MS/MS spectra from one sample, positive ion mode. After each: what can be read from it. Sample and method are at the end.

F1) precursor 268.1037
minor [0-10%] | 66.740
intermediate [10-40%] | 56.204
dominant [40-100%] | 136.062 [C5H6N5+]
Assignment: The ion is C10H14N5O4+. This scan alone may not settle the call. Retention time: 11.0 min. Energy setting: 50.
Ranked candidates for C10H13N5O4 [M+H]+: 2-(hydroxymethyl)-5-(2-imino-1H-purin-9-yl)oxolane-3,4-diol, N=c1nc2c(c[nH]1)ncn2C1OC(CO)C(O)C1O: 0.14; Adenosine, Nc1ncnc2c1ncn2C1OC(CO)C(O)C1O: 0.05; 2-(6-aminopurin-9-yl)oxane-3,4,5-triol, Nc1ncnc2c1ncn2C1OCC(O)C(O)C1O: 0.04; none of these: 0.77

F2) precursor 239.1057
intermediate [10-40%] | 131.118 [C6H15N2O+ from *N1CCN(CCO)CC1], 68.905, 117.948
dominant [40-100%] | 239.105 [precursor], 89.060 [C4H9O2+]
Assignment: [M+H]+ of C8H18N2O4S, probably 4-(2-Hydroxyethyl)-1-piperazineethanesulfonic acid, O=S(=O)(O)CCN1CCN(CCO)CC1. This scan alone may not settle the call. The spectrum may be mixed. Retention time: 11.0 min. Energy setting: 50.
Ranked candidates for C8H18N2O4S [M+H]+: 4-(2-Hydroxyethyl)-1-piperazineethanesulfonic acid, O=S(=O)(O)CCN1CCN(CCO)CC1: 0.87; none of these: 0.13

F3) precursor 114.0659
minor [0-10%] | 86.072 [C3H8N3+], 43.018 [C2H3O+], 58.065 [C3H8N+], 70.065, 86.060, 42.034 [C2H4N+], 46.996
intermediate [10-40%] | 72.081
dominant [40-100%] | 44.049 [C2H6N+], 114.066 [precursor]
Assignment: [M+H]+ of C4H7N3O, probably Creatinine, CN1CC(=O)NC1=N. Class: Carboxylic acids and derivatives. Retention time: 11.0 min. Energy setting: 50.
Ranked candidates for C4H7N3O [M+H]+: Creatinine, CN1CC(=O)NC1=N: 0.87; none of these: 0.13

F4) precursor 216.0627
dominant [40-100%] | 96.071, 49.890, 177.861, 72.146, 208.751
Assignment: Best ion formula, uncertain: C5H15NO6P+. This scan alone may not settle the call. Some main peaks are unassigned, so the spectrum may be mixed. Retention time: 11.0 min. Energy setting: 50.

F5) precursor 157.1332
dominant [40-100%] | 113.108 [C6H13N2+], 70.065 [C4H8N+], 72.081 [C4H10N+], 84.529, 55.383
Assignment: Ion C8H17N2O+, likely [M+H]+ of C8H16N2O; structure open. Retention time: 11.0 min. Energy setting: 50.

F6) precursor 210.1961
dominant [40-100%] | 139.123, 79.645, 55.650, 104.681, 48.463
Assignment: The ion is C12H24N3+. This scan alone may not settle the call. Some main peaks are unassigned, so the spectrum may be mixed. Retention time: 11.0 min. Energy setting: 50.

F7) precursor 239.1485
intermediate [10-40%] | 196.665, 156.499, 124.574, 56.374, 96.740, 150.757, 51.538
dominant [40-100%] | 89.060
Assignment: The ion is C10H23O6+. This scan alone may not settle the call. Retention time: 11.0 min. Energy setting: 50.

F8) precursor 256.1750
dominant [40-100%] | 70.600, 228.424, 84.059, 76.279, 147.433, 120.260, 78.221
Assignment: The ion is C10H26NO6+. Another ion of the same compound would help confirm this. Some main peaks are unassigned, so the spectrum may be mixed. Retention time: 11.0 min. Energy setting: 50.

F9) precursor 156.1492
intermediate [10-40%] | 96.081 [C6H10N+], 131.187, 54.123, 58.563, 48.791
dominant [40-100%] | 113.107 [C6H13N2+]
Assignment: Ion C8H18N3+, likely [M+H]+ of C8H17N3; structure open. Retention time: 11.0 min. Energy setting: 50.

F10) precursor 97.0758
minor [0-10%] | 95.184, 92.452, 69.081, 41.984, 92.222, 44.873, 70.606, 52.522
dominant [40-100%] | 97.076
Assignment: The ion is C5H9N2+. This scan alone may not settle the call. Retention time: 11.0 min. Energy setting: 50.

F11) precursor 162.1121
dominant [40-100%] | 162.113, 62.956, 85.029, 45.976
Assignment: Best ion formula, uncertain: C7H16NO3+. The spectrum may be mixed. Retention time: 11.0 min. Energy setting: 50.

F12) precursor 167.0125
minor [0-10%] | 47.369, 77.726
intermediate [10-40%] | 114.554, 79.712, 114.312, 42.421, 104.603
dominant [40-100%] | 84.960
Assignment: Likely inorganic or metal-containing ion. This scan alone may not settle the call. Retention time: 11.0 min. Energy setting: 50.

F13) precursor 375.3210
minor [0-10%] | 74.024 [C2H4NO2+], 155.118 [C8H15N2O+], 348.178, 124.957
intermediate [10-40%] | 201.124 [C9H17N2O3+], 129.102 [C6H13N2O+], 260.197
dominant [40-100%] | 84.081 [C5H10N+], 86.096 [C5H12N+], 147.113 [C6H15N2O2+], 130.086 [C6H12NO2+]
Assignment: The ion is C20H43N2O4+. This scan alone may not settle the call. The spectrum may be mixed. Retention time: 11.0 min. Energy setting: 50.

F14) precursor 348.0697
intermediate [10-40%] | 164.208, 320.500, 220.283
dominant [40-100%] | 136.062 [C5H6N5+]
Assignment: Ion C10H15N5O7P+, likely [M+H]+ of C10H14N5O7P; structure open. This scan alone may not settle the call. Retention time: 11.1 min. Energy setting: 50.
Ranked candidates for C10H14N5O7P [M+H]+: adenosine 5'-monophosphate, Nc1ncnc2c1ncn2C1OC(COP(=O)(O)O)C(O)C1O: 0.43; 2'-Adenylic acid, Nc1ncnc2c1ncn2C1OC(CO)C(O)C1OP(=O)(O)O: 0.11; 3'-AMP, Nc1ncnc2c1ncn2C1OC(CO)C(OP(=O)(O)O)C1O: 0.03; none of these: 0.43

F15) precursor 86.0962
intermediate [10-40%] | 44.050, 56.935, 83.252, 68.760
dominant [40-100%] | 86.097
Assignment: The ion is C5H12N+. This scan alone may not settle the call. Retention time: 11.1 min. Energy setting: 50.

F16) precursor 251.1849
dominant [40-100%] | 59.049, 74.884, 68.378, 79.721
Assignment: Best ion formula, uncertain: C12H27O5+. This scan alone may not settle the call. Some main peaks are unassigned, so the spectrum may be mixed. Retention time: 11.1 min. Energy setting: 50.

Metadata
Species: Homo sapiens (uninfected)
Instrument: Thermo Orbitrap Exploris 240
Sample: material: red blood cells; time: 8 h; dose: 41 µM; health: uninfected; chromatography: HILIC; Atlantis Premier BEH Z-HILIC (100 x 2.1mm, 1.7um)
Project: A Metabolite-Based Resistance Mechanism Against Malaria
